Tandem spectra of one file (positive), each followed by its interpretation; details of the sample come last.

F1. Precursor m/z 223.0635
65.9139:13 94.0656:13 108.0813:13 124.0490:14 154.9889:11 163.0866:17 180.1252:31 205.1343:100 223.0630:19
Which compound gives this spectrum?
Fragments with one fitting formula: 108.0813 C7H10N+, 94.0656 C6H8N+. Retention 2.8 min.

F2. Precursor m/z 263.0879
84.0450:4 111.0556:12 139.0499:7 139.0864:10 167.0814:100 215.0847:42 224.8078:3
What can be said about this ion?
Tentatively 3,6-bis(2-methylsulfanylethyl)piperazine-2,5-dione, CSCCC1NC(=O)C(CCSC)NC1=O or a related isomer (C10H18N2O2S2, [M+H]+). Likely class: Carboxylic acids and derivatives. (p = 0.68). Retention 2.4 min.
Fragment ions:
215.0847 = C9H15N2O2S+ loss of CH4S
167.0814 = C8H11N2O2+ loss of C2H8S2
139.0864 = C7H11N2O+
139.0499 = C6H7N2O2+
111.0556 = C5H7N2O+
Candidates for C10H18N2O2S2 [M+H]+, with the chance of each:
3,6-bis(2-methylsulfanylethyl)piperazine-2,5-dione, CSCCC1NC(=O)C(CCSC)NC1=O, p=0.68
other, p=0.32

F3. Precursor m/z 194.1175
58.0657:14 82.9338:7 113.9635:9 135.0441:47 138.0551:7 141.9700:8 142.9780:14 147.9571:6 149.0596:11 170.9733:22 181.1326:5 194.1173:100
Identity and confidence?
Ion C11H16NO2+, likely [M+H]+ of C11H15NO2; structure open. This scan alone may not settle the call. (p = 0.80). Retention 2.3 min.
Fragment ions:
194.1173 = C11H16NO2+ precursor
149.0596 = C9H9O2+ loss of C2H7N
138.0551 = C7H8NO2+ loss of C4H8
135.0441 = C8H7O2+ loss of C3H9N
58.0657 = C3H8N+

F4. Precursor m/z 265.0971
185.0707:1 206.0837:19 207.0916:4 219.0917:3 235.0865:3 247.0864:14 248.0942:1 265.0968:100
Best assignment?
Likely Perlolyrine, OCc1ccc(-c2nccc3c2[nH]c2ccccc23)o1 (C16H12N2O2, [M+H]+). (p = 0.73). Retention 2.9 min.
Fragment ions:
265.0968 = C16H13N2O2+ precursor
247.0864 = C16H11N2O+ loss of H2O
235.0865 = C15H11N2O+ loss of CH2O
219.0917 = C15H11N2+ loss of CH2O2
207.0916 = C14H11N2+ loss of C2H2O2
206.0837 = C14H10N2+•
185.0707 = C11H9N2O+ loss of C5H4O
Candidates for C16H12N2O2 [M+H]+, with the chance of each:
Perlolyrine, OCc1ccc(-c2nccc3c2[nH]c2ccccc23)o1, p=0.73
other, p=0.27

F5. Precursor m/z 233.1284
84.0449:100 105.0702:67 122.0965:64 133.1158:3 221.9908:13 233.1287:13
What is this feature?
Likely 5-oxo-N-(2-phenylethyl)pyrrolidine-2-carboxamide, O=C1CCC(C(=O)NCCc2ccccc2)N1 (C13H16N2O2, [M+H]+). Likely class: Carboxylic acids and derivatives. (p = 0.75). Retention 2.6 min.
Fragment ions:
233.1287 = C13H17N2O2+ precursor
122.0965 = C8H12N+
105.0702 = C8H9+
84.0449 = C4H6NO+
Candidates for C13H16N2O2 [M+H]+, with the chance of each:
5-oxo-N-(2-phenylethyl)pyrrolidine-2-carboxamide, O=C1CCC(C(=O)NCCc2ccccc2)N1, p=0.75
other, p=0.25

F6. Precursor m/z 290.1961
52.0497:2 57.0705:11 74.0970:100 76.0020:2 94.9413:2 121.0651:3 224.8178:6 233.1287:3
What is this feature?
The ion is C14H28NO5+. This scan alone may not settle the call. (p = 0.94). Retention 2.5 min.
Fragment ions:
74.0970 = C4H12N+
57.0705 = C4H9+

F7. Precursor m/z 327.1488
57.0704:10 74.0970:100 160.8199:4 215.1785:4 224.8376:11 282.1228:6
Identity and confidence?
Fragments with one fitting formula: 74.0970 C4H12N+, 57.0704 C4H9+. Formula candidates: C22H19N2O+, score 0.64. If right, neutral C22H18N2O, [M+H]+. Retention 2.8 min.

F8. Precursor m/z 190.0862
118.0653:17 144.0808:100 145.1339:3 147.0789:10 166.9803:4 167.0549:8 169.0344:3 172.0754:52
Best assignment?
Tentatively 2-hydroxy-1-(1H-indol-3-yl)propan-1-one, CC(O)C(=O)c1c[nH]c2ccccc12 (C11H11NO2, [M+H]+). (p = 0.51). Retention 2.8 min.
Fragment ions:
172.0754 = C11H10NO+ loss of H2O
144.0808 = C10H10N+ loss of CH2O2
118.0653 = C8H8N+ loss of C3H4O2
Candidates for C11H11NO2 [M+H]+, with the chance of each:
2-hydroxy-1-(1H-indol-3-yl)propan-1-one, CC(O)C(=O)c1c[nH]c2ccccc12, p=0.51
other, p=0.49

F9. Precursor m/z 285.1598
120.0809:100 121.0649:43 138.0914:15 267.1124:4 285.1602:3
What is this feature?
Tentatively 2-amino-N-[2-(4-hydroxyphenyl)ethyl]-3-phenylpropanamide, NC(Cc1ccccc1)C(=O)NCCc1ccc(O)cc1 (C17H20N2O2, [M+H]+). Likely class: Carboxylic acids and derivatives. (p = 0.63). Retention 2.5 min.
Fragment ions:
285.1602 = C17H21N2O2+ precursor
138.0914 = C8H12NO+
121.0649 = C8H9O+
120.0809 = C8H10N+
Candidates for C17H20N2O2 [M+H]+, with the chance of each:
2-amino-N-[2-(4-hydroxyphenyl)ethyl]-3-phenylpropanamide, NC(Cc1ccccc1)C(=O)NCCc1ccc(O)cc1, p=0.63
other, p=0.37

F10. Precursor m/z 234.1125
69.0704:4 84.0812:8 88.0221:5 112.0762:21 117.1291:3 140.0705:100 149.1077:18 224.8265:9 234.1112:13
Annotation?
Ion C13H16NO3+, likely [M+H]+ of C13H15NO3; structure open. (p = 0.72). Retention 2.7 min.
Fragment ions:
234.1112 = C13H16NO3+ precursor
140.0705 = C7H10NO2+ loss of C6H6O
112.0762 = C6H10NO+
84.0812 = C5H10N+
69.0704 = C5H9+
Candidates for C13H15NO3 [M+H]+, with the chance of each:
1-(2-phenoxyethyl)piperidine-2,6-dione, O=C1CCCC(=O)N1CCOc1ccccc1, p=0.17
other, p=0.83

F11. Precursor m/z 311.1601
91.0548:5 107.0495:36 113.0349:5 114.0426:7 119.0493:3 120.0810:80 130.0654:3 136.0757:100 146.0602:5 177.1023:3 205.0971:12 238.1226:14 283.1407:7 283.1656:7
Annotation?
Best ion formula, uncertain: C15H23N2O5+. (p = 0.70). Retention 2.7 min.
Fragment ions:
283.1656 = C14H23N2O4+ loss of CO
205.0971 = C11H13N2O2+
146.0602 = C9H8NO+
136.0757 = C8H10NO+
120.0810 = C8H10N+
113.0349 = C4H5N2O2+
107.0495 = C7H7O+
91.0548 = C7H7+

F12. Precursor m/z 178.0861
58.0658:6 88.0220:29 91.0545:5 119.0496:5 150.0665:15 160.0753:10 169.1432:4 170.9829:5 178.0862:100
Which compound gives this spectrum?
The ion is C10H12NO2+. Retention 2.7 min.

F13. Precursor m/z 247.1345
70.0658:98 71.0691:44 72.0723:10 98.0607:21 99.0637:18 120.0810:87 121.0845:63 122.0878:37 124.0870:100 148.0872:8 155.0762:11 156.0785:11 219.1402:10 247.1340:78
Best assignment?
Precursor loses CO to 219.1402. Fragments with one fitting formula: 124.0870 C6H10N3+. Retention 2.6 min.

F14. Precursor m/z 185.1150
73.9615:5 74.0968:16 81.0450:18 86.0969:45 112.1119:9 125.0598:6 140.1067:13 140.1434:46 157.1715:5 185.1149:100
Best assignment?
Fragments with one fitting formula: 140.1067 C8H14NO+, 125.0598 C7H9O2+, 112.1119 C7H14N+, 74.0968 C4H12N+. Retention 2.8 min.

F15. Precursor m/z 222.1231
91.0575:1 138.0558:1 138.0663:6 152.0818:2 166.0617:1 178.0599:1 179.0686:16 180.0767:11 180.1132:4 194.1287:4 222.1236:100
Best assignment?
Precursor loses CO to 194.1287, C2H2O to 180.1132, C3H6 to 180.0767. Fragments with one fitting formula: 152.0818 C7H10N3O+, 138.0663 C6H8N3O+. Formula candidates: C11H16N3O2+, score 0.40. Retention 2.4 min.

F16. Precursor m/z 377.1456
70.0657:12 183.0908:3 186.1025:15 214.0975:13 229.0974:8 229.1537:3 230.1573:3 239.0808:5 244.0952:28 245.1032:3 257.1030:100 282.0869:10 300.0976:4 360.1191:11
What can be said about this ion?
Likely Riboflavin, Cc1cc2nc3c(=O)[nH]c(=O)nc-3n(CC(O)C(O)C(O)CO)c2cc1C (C17H20N4O6, [M+H]+). Likely class: Pteridines and derivatives. (p = 0.80). Retention 2.7 min.
Fragment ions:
360.1191 = C17H18N3O6+ loss of NH3
300.0976 = C15H14N3O4+ loss of C2H7NO2
282.0869 = C15H12N3O3+ loss of C2H9NO3
229.0974 = C13H13N2O2+
214.0975 = C12H12N3O+
186.1025 = C11H12N3+
70.0657 = C4H8N+
Candidates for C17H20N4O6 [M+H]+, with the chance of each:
Riboflavin, Cc1cc2nc3c(=O)[nH]c(=O)nc-3n(CC(O)C(O)C(O)CO)c2cc1C, p=0.80
other, p=0.20

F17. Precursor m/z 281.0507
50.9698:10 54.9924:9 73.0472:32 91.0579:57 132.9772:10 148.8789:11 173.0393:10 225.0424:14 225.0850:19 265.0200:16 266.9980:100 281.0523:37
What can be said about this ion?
Likely siloxane background ion. (p = 0.95). Retention 2.4 min.

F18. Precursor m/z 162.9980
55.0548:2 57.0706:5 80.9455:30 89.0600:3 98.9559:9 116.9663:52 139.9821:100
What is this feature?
Likely inorganic or metal-containing ion. (p = 0.80). Retention 2.5 min.

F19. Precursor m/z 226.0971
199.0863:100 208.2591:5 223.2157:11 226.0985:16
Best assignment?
Ion C13H12N3O+, likely [M+H]+ of C13H11N3O; structure open. This scan alone may not settle the call. (p = 0.90). Retention 2.4 min.
Fragment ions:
226.0985 = C13H12N3O+ precursor
199.0863 = C12H11N2O+ loss of HCN
Candidates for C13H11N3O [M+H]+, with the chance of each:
1-methyl-9H-pyrido[3,4-b]indole-3-carboxamide, Cc1nc(C(N)=O)cc2c1[nH]c1ccccc12, p=0.37
other, p=0.63

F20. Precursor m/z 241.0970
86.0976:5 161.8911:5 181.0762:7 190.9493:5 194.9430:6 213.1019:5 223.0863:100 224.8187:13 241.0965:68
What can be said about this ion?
Ion C14H13N2O2+, likely [M+H]+ of C14H12N2O2; structure open. (p = 0.80). Retention 2.4 min.
Fragment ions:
241.0965 = C14H13N2O2+ precursor
223.0863 = C14H11N2O+ loss of H2O
213.1019 = C13H13N2O+ loss of CO
181.0762 = C12H9N2+ loss of C2H4O2
Candidates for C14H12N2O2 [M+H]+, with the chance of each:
O=C(O)CCc1nccc2c1[nH]c1ccccc12, p=0.14
other, p=0.86

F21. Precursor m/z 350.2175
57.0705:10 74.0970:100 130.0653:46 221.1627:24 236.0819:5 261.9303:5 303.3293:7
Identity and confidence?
Fragments with one fitting formula: 130.0653 C9H8N+, 74.0970 C4H12N+. Formula candidates: C16H32NO7+, score 0.62. Retention 2.8 min.

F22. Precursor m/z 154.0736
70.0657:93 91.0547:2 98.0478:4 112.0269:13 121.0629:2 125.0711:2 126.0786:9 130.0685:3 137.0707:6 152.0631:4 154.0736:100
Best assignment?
Precursor loses C3H6 to 112.0269. Fragments with one fitting formula: 137.0707 C7H9N2O+. Retention 2.6 min.

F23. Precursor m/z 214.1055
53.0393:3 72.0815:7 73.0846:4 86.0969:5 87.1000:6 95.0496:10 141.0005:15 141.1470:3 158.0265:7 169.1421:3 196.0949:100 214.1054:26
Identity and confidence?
Precursor loses H2O to 196.0949. Fragments with one fitting formula: 86.0969 C5H12N+. Retention 2.4 min.

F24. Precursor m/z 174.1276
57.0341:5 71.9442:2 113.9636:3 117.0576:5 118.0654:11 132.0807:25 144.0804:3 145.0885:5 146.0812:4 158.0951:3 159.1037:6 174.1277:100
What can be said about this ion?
Likely 2,2,4-Trimethyl-1,2-dihydroquinoline, CC1=CC(C)(C)Nc2ccccc21 (C12H15N, [M+H]+). (p = 0.75). Retention 2.3 min.
Fragment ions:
174.1277 = C12H16N+ precursor
159.1037 = C11H13N+•
145.0885 = C10H11N+•
144.0804 = C10H10N+ loss of C2H6
132.0807 = C9H10N+ loss of C3H6
118.0654 = C8H8N+ loss of C4H8
117.0576 = C8H7N+•
Candidates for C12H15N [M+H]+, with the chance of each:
2,2,4-Trimethyl-1,2-dihydroquinoline, CC1=CC(C)(C)Nc2ccccc21, p=0.75
other, p=0.25

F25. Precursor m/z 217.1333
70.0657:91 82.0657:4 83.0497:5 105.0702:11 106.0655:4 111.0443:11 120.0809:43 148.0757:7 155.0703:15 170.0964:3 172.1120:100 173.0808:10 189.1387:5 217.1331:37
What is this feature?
Ion C13H17N2O+, likely [M+H]+ of C13H16N2O; structure open. (p = 0.76). Retention 2.6 min.
Fragment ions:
217.1331 = C13H17N2O+ precursor
189.1387 = C12H17N2+ loss of CO
172.1120 = C12H14N+ loss of CH3NO
148.0757 = C9H10NO+ loss of C4H7N
120.0809 = C8H10N+ loss of C5H7NO
105.0702 = C8H9+
83.0497 = C5H7O+
70.0657 = C4H8N+

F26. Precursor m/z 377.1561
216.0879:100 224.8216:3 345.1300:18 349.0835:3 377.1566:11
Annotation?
Likely COC(=O)NC(CCc1c(C)nc2n(C)c3nc[nH]c3c(=O)n12)C(=O)OC (C16H20N6O5, [M+H]+). (p = 0.74). Retention 2.4 min.
Fragment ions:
377.1566 = C16H21N6O5+ precursor
345.1300 = C15H17N6O4+ loss of CH4O
Candidates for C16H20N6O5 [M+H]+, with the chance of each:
COC(=O)NC(CCc1c(C)nc2n(C)c3nc[nH]c3c(=O)n12)C(=O)OC, p=0.74
other, p=0.26

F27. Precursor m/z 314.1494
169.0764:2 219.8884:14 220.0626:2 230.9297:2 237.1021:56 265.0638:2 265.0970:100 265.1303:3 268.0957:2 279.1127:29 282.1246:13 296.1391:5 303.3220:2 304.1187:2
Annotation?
Best ion formula, uncertain: C17H20N3O3+. (p = 0.73). Retention 2.5 min.
Fragment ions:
296.1391 = C17H18N3O2+ loss of H2O
282.1246 = C16H16N3O2+ loss of CH4O
279.1127 = C17H15N2O2+ loss of H2O + NH3
265.0970 = C16H13N2O2+ loss of CH7NO
237.1021 = C15H13N2O+ loss of C2H7NO2

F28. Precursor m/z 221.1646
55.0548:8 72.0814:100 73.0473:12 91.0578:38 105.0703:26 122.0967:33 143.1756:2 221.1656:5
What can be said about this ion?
Likely 2-amino-3-methyl-N-(2-phenylethyl)butanamide, CC(C)C(N)C(=O)NCCc1ccccc1 (C13H20N2O, [M+H]+). Likely class: Carboxylic acids and derivatives. (p = 0.72). Retention 2.6 min.
Fragment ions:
221.1656 = C13H21N2O+ precursor
122.0967 = C8H12N+ loss of C5H9NO
105.0703 = C8H9+
72.0814 = C4H10N+ valine immonium
55.0548 = C4H7+
Candidates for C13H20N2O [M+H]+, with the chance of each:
2-amino-3-methyl-N-(2-phenylethyl)butanamide, CC(C)C(N)C(=O)NCCc1ccccc1, p=0.72
other, p=0.28

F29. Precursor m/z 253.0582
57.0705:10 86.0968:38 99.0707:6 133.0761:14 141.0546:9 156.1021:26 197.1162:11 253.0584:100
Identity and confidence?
The ion is C12H10N2NaO3+. This ion alone may not settle the call. Retention 2.4 min.

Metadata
Source: Escherichia coli
Acquired on: Q Exactive HF
Preparation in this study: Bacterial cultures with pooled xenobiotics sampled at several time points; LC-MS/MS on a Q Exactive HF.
Time: time point 6
Method: Q Exactive HF
Project: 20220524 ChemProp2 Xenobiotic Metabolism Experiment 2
